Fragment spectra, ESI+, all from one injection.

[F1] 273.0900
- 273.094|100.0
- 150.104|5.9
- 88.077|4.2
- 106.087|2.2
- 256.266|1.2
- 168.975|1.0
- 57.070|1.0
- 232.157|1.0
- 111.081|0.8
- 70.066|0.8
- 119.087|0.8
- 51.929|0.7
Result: Candidate ion formulas, none certain: C11H17N2O4S+ (65% of fragment height). Small ions: 111.081 C7H11O+, 106.087 C4H12NO2+, 88.077 C4H10NO+, 70.066 C4H8N+, 57.070 C4H9+. RT = 5.9 min

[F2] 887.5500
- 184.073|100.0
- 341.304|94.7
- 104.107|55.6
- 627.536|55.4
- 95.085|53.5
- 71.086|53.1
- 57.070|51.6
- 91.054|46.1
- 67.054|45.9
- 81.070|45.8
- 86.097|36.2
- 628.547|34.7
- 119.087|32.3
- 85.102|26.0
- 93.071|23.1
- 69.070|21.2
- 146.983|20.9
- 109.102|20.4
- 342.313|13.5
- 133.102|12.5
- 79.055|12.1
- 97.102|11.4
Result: Small ions: 119.087 C9H11+, 109.102 C8H13+, 104.107 C5H14NO+, 97.102 C7H13+, 95.085 C7H11+, 93.071 C7H9+, 91.054 C7H7+, 86.097 C5H12N+, 85.102 C6H13+, 81.070 C6H9+, 79.055 C6H7+, 71.086 C5H11+, 69.070 C5H9+, 67.054 C5H7+, 57.070 C4H9+. Often a marker: 104.107 (choline), 91.054 (benzyl or tropylium); isomers are possible. RT = 5.1 min

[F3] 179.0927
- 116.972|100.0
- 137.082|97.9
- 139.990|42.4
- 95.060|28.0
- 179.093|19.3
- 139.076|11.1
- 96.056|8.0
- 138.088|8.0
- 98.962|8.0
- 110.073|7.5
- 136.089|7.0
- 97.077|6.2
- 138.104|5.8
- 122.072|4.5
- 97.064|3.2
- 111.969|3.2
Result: Tentative composition C8H11N4O+. This spectrum alone may not be enough to confirm it. RT = 7.6 min

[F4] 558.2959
- 104.107|100.0 C5H14NO+
- 86.096|23.0 C5H12N+
- 184.073|13.6
- 499.222|11.4 C23H41KO7P+ loss of C3H9N
- 105.110|4.8
- 558.292|3.7 C26H50KNO7P+ precursor
- 500.235|3.3
Result: Tentatively the lipid LPC 18:2 (C26H50NO7P, [M+K]+). Confidence 0.58. RT = 5.0 min

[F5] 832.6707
- 146.982|100.0
- 86.096|57.6 C5H12N+
- 184.073|37.7 C5H15NO4P+
- 832.663|34.4
- 651.528|18.2 C36H76O7P+
- 650.592|10.5
- 95.086|7.9 C7H11+
- 775.539|5.4
- 81.071|5.2 C6H9+
- 67.055|4.8 C5H7+
- 629.560|4.3 C38H78O4P+
- 57.071|4.3 C4H9+
- 71.073|3.9
- 649.519|3.7
Result: Tentative composition C47H95NO8P+. A better scan would help confirm this. Confidence 0.85. RT = 5.9 min

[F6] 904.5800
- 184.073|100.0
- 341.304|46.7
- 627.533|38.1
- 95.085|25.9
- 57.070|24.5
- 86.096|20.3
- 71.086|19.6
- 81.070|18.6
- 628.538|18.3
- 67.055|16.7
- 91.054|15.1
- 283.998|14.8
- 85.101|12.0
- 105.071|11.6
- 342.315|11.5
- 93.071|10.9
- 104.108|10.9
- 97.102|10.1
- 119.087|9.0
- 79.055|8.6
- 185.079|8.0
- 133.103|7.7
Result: Small ions: 105.071 C8H9+, 104.108 C5H14NO+, 97.102 C7H13+, 95.085 C7H11+, 93.071 C7H9+, 91.054 C7H7+, 86.096 C5H12N+, 85.101 C6H13+, 81.070 C6H9+, 79.055 C6H7+, 71.086 C5H11+, 67.055 C5H7+, 57.070 C4H9+. Often a marker: 91.054 (benzyl or tropylium); isomers are possible. RT = 5.4 min

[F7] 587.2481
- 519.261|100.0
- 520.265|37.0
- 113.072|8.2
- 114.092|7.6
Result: Small ions: 114.092 C6H12NO+, 113.072 C5H9N2O+. RT = 6.4 min

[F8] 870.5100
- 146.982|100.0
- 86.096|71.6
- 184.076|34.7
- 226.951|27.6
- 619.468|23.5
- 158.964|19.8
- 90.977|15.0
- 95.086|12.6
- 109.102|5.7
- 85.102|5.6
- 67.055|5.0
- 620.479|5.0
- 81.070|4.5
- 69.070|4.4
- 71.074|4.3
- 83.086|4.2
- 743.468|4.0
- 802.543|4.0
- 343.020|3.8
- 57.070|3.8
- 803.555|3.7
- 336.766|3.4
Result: Small ions: 109.102 C8H13+, 95.086 C7H11+, 86.096 C5H12N+, 85.102 C6H13+, 67.055 C5H7+. RT = 7.6 min

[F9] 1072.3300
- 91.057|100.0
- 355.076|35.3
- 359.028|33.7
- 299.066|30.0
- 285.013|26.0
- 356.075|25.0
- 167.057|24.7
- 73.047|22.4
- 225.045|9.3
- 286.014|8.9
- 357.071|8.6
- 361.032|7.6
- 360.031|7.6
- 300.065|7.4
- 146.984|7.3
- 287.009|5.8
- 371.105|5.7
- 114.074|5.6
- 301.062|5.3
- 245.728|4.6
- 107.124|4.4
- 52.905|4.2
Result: Likely siloxane background ion. Confidence 0.95. RT = 6.5 min

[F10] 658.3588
- 309.257|100.0 C23H33+
- 482.327|53.6 C30H44NO4+
- 145.101|44.4 C11H13+
- 355.263|43.2 C24H35O2+
- 310.260|32.9
- 373.273|25.4 C24H37O3+
- 483.330|23.4
- 337.252|21.9 C24H33O+
- 110.060|21.2 C6H8NO+
- 149.134|20.1
- 356.273|14.6
- 147.117|10.6 C11H15+
- 215.180|9.3 C16H23+
- 319.242|9.1 C24H31+
- 374.283|8.6 C27H36N+
- 201.167|8.0
- 161.135|7.6
- 199.151|7.6
- 213.167|6.8
- 245.158|6.6
- 338.261|6.0
- 107.087|5.5 C8H11+
Result: Ion C36H52NO10+, likely [M+H]+ of C36H51NO10; structure open. Confidence 0.78. RT = 4.4 min.
Structure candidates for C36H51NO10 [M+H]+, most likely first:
CC(CCC(=O)Nc1ccc(OC2OC(C(=O)O)C(O)C(O)C2O)cc1)C1CCC2C3CCC4CC(O)CCC4(C)C3CC(=O)C12C (in silico): 0.17
other: 0.83

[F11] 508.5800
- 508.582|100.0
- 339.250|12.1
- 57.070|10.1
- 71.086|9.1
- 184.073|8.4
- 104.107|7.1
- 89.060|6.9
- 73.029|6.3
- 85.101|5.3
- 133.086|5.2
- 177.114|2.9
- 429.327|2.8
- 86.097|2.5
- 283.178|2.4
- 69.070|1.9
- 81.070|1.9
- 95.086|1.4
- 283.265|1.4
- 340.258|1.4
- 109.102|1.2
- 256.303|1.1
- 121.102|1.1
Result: Small ions: 121.102 C9H13+, 109.102 C8H13+, 104.107 C5H14NO+, 95.086 C7H11+, 89.060 C4H9O2+, 86.097 C5H12N+, 85.101 C6H13+, 81.070 C6H9+, 73.029 C3H5O2+, 71.086 C5H11+, 69.070 C5H9+, 57.070 C4H9+. Often a marker: 104.107 (choline), 89.060 (polyethylene glycol unit); isomers are possible. RT = 5.6 min

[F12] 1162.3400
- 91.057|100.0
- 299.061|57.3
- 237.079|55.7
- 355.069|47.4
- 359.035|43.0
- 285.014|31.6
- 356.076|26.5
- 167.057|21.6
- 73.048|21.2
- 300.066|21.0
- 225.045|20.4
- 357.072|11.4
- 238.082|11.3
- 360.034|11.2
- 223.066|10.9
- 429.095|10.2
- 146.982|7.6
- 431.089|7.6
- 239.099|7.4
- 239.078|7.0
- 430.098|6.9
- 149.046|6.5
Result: Likely siloxane background ion. Confidence 0.95. RT = 7.6 min

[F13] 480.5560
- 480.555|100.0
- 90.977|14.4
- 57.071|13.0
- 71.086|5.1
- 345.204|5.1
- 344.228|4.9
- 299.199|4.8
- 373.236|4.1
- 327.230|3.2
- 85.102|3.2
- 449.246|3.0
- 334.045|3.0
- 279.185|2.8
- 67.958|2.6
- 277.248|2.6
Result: Small ions: 85.102 C6H13+, 71.086 C5H11+, 57.071 C4H9+. RT = 6.7 min

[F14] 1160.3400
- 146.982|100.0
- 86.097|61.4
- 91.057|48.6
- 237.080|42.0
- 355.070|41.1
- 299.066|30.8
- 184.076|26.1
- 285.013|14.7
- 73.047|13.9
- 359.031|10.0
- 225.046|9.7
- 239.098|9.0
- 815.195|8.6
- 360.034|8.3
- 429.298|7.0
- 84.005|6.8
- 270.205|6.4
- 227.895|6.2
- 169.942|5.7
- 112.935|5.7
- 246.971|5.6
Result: Likely siloxane background ion. A better scan would help confirm this. Confidence 0.92. RT = 7.6 min

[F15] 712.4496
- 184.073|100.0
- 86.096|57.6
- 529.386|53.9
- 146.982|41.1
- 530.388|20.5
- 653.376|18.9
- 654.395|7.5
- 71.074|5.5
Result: Precursor loses C3H9N to 653.376. Small ions: 86.096 C5H12N+. RT = 5.6 min

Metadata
Sample origin: Homo sapiens
Acquired on: Q Exactive
Preparation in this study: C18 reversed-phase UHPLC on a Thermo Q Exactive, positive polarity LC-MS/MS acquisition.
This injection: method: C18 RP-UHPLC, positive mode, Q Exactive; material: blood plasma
Title: ONR HumanStudy
Tags: Sleep
